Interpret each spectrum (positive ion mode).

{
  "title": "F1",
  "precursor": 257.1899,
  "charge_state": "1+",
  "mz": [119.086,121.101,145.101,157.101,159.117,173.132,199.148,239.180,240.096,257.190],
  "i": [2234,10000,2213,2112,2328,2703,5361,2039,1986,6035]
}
Low-mass fragments fit 159.117 C12H15+, 157.101 C12H13+, 145.101 C11H13+, 119.086 C9H11+. Retention 4.7 min.

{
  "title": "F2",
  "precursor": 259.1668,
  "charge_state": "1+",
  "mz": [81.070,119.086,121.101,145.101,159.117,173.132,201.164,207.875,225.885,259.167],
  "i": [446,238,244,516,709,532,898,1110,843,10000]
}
Low-mass fragments fit 119.086 C9H11+, 81.070 C6H9+. Retention 4.6 min.

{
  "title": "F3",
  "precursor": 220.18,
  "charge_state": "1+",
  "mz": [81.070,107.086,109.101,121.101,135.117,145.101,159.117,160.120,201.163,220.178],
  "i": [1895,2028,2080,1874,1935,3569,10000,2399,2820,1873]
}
Low-mass fragments fit 159.117 C12H15+, 145.101 C11H13+, 135.117 C10H15+, 109.101 C8H13+, 107.086 C8H11+, 81.070 C6H9+. Retention 4.7 min.

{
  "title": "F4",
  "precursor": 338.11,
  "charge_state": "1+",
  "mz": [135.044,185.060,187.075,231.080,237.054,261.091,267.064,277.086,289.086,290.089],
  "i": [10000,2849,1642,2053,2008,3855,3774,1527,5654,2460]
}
Likely Sesamin, c1cc2c(cc1C1OCC3C(c4ccc5c(c4)OCO5)OCC13)OCO2 (C20H18O6, [M+H-H2O]+). The selected precursor is its M+1 isotope peak. Retention 4.8 min.

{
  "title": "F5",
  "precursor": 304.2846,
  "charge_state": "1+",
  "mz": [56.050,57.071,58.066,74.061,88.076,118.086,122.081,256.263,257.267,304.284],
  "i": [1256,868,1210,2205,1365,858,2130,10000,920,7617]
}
Low-mass fragments fit 122.081 C4H12NO3+, 118.086 C5H12NO2+, 88.076 C4H10NO+, 74.061 C3H8NO+. Retention 4.7 min.

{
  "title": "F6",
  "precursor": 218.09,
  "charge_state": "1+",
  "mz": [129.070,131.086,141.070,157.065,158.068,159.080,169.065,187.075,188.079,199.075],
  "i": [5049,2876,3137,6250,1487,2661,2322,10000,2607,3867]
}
Tentative composition C13H13O3+. The selected precursor is its M+1 isotope peak. Retention 4.6 min.

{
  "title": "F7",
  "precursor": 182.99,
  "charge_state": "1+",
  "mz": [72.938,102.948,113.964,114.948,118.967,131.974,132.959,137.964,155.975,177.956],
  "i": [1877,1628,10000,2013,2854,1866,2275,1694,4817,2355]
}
Reads as inorganic or metal-containing ion. Retention 4.8 min.

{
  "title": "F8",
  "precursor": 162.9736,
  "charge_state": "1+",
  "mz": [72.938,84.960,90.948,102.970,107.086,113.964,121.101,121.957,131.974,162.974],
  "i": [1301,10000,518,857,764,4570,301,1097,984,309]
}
Reads as inorganic or metal-containing ion. Retention 4.7 min.

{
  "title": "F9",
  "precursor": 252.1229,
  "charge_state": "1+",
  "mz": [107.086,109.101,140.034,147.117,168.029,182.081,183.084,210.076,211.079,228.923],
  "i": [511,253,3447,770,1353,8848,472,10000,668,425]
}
Low-mass fragments fit 147.117 C11H15+, 140.034 C6H6NO3+, 107.086 C8H11+. Retention 4.6 min.

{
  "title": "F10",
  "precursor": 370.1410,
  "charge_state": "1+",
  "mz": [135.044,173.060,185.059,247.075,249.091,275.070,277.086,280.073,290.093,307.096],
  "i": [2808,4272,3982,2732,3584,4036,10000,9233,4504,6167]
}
Likely calcium adduct ion: CaC15H26N2O6+. Retention 4.6 min.

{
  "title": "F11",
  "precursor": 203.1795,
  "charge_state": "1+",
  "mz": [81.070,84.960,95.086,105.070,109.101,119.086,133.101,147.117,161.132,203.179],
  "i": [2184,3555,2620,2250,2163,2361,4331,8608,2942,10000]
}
Low-mass fragments fit 147.117 C11H15+, 119.086 C9H11+, 109.101 C8H13+, 105.070 C8H9+, 95.086 C7H11+, 81.070 C6H9+. Retention 4.7 min.

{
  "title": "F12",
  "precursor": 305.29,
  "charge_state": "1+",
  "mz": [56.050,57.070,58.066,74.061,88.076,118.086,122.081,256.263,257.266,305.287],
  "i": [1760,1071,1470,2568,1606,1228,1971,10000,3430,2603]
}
Low-mass fragments fit 118.086 C5H12NO2+, 88.076 C4H10NO+, 74.061 C3H8NO+. Retention 4.7 min.

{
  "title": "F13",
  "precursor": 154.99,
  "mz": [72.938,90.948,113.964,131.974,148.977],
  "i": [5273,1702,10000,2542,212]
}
Reads as inorganic or metal-containing ion. Retention 4.6 min.

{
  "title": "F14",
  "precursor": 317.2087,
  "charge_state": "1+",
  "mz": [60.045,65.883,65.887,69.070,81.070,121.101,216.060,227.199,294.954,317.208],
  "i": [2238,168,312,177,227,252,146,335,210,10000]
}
Low-mass fragments fit 81.070 C6H9+, 69.070 C5H9+. Retention 4.7 min.

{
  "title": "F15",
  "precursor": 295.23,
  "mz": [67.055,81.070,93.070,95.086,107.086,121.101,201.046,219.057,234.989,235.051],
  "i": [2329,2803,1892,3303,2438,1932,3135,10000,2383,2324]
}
Low-mass fragments fit 95.086 C7H11+, 93.070 C7H9+, 81.070 C6H9+, 67.055 C5H7+. Retention 4.6 min.

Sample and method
Sample origin: Euphorbiaceae
Mass spectrometer: Q-Exactive Plus
Preparation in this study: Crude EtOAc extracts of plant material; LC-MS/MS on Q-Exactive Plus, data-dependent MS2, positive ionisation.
Setting: New Caledonia
Extract: ethyl acetate
Material: plant crude extract
Method: Q-Exactive Plus, ddMS2, positive mode
Title: New Caledonian Euphorbiaceae part2
